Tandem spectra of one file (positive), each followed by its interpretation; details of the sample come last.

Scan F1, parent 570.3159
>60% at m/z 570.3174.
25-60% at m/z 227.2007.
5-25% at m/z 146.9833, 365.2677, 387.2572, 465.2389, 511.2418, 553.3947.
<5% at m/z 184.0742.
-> Best ion formula, uncertain: C27H50NNaO8P+. Retention 78 s.
Annotated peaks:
- 146.9833 C4H4O4P+
- 227.2007 C14H27O2+
- 511.2418 C24H41NaO8P+
- 570.3174 C27H50NNaO8P+ precursor

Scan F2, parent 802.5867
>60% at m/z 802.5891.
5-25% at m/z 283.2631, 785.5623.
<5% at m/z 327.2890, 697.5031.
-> Best ion formula, uncertain: C40H84NO14+. Confidence 0.72. Retention 152 s.
Annotated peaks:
- 283.2631 C18H35O2+
- 327.2890 C20H39O3+
- 785.5623 C40H81O14+
- 802.5891 C40H84NO14+ precursor
Structure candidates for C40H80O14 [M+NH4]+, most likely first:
- CCCCCCCCCCCCCCCC(=O)OCCOCCOCCOCCOCCOCCOCCOCCOCCOCCOCCOCCO (0.11)
- something else (0.89)

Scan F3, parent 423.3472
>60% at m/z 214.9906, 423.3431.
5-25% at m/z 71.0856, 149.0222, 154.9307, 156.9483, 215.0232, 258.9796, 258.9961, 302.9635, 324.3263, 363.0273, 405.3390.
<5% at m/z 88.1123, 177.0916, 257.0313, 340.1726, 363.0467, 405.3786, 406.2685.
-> Mass differences fit H2O to 405.3390. Low-mass fragments fit 71.0856 C5H11+. Retention 249 s.

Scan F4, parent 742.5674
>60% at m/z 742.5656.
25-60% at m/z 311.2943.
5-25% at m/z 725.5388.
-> Tentatively CCCCCCCCCCCCCCCCCC(=O)OCCOCCOCCOCCOCCOCCOCCOCCOCCOCCO or a related isomer (C38H76O12, [M+NH4]+). Likely class: Fatty Acyls. Confidence 0.66. Retention 211 s.
Annotated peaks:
- 311.2943 C20H39O2+
- 725.5388 C38H77O12+
- 742.5656 C38H80NO12+ precursor
Structure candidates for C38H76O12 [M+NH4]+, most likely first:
- CCCCCCCCCCCCCCCCCC(=O)OCCOCCOCCOCCOCCOCCOCCOCCOCCOCCO (0.66)
- something else (0.34)

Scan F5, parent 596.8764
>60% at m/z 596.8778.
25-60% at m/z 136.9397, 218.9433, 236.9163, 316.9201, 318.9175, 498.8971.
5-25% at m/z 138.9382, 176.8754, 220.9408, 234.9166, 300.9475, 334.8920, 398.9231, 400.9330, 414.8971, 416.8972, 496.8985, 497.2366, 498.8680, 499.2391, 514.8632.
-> Reads as inorganic or metal-containing ion. Confidence 0.80. Retention 24 s.

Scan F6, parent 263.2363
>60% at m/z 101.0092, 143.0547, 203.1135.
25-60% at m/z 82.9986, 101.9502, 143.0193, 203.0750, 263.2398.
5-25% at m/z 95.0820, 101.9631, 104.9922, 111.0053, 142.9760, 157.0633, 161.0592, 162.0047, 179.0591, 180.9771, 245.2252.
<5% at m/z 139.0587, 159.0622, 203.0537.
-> Best ion formula, uncertain: C18H31O+. This ion alone may not settle the call. Some main peaks are unassigned, so the spectrum may be mixed. Retention 125 s.

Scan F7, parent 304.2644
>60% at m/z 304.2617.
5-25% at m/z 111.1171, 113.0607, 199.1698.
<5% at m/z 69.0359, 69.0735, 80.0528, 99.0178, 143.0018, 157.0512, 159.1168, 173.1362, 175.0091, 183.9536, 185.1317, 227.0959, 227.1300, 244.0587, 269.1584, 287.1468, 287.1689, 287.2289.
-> Low-mass fragments fit 111.1171 C8H15+, 99.0178 C3H3N2O2+. Retention 160 s.

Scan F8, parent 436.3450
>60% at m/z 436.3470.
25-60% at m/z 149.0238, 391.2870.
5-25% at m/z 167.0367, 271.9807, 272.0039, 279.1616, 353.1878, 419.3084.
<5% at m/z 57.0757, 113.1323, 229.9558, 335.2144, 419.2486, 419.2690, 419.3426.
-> Mass differences fit C2H7N to 391.2870. Low-mass fragments fit 113.1323 C8H17+. Ranked ion formulas (unconfirmed): C23H50NO4S+ (score 0.16, explains 59%). Retention 168 s.

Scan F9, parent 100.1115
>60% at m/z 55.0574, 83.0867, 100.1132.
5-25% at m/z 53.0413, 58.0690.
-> Ion formula C6H14N+; adduct and structure open. A better scan would help confirm this. Retention 135 s.

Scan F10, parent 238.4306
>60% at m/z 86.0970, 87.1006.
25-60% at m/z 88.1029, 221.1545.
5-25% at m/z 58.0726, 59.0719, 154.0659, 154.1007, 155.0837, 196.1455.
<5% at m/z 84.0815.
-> Unassigned. Retention 41 s.

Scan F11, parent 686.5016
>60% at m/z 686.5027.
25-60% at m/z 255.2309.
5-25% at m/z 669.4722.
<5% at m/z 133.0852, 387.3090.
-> Tentatively CCCCCCCCCCCCCC(=O)OCCOCCOCCOCCOCCOCCOCCOCCOCCOCCO or a related isomer (C34H68O12, [M+NH4]+). Likely class: Fatty Acyls. Confidence 0.50. Retention 111 s.
Annotated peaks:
- 133.0852 C6H13O3+
- 255.2309 C16H31O2+
- 686.5027 C34H72NO12+ precursor
Structure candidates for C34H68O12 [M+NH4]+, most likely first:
- CCCCCCCCCCCCCC(=O)OCCOCCOCCOCCOCCOCCOCCOCCOCCOCCO (0.50)
- something else (0.50)

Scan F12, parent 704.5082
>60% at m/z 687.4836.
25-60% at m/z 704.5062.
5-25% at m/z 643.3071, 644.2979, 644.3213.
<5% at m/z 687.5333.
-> Mass differences fit NH3 to 687.4836. Ranked ion formulas (unconfirmed): C33H76N3O8P2+ (score 0.41, explains 55%). Retention 154 s.

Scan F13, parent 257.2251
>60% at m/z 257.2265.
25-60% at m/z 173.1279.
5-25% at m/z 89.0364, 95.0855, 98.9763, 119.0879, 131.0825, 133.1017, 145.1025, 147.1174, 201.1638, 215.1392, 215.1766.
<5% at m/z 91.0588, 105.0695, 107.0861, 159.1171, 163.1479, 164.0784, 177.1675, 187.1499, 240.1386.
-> Best ion formula, uncertain: C19H29+. This spectrum alone may not be enough to confirm it. Retention 170 s.

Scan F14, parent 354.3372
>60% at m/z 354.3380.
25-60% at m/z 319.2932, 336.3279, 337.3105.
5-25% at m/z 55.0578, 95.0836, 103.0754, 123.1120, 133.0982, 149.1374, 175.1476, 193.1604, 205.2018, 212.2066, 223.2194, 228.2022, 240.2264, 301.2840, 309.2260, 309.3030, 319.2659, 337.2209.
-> Best ion formula, uncertain: C22H44NO2+. Retention 155 s.

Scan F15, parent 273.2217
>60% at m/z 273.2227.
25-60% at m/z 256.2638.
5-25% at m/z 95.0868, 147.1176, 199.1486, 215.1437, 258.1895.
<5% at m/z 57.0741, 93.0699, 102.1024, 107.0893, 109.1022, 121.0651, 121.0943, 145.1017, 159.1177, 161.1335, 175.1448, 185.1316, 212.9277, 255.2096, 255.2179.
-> Best ion formula, uncertain: C19H29O+. Retention 150 s.

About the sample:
Organism: Homo sapiens
Material: plasma
Dataset: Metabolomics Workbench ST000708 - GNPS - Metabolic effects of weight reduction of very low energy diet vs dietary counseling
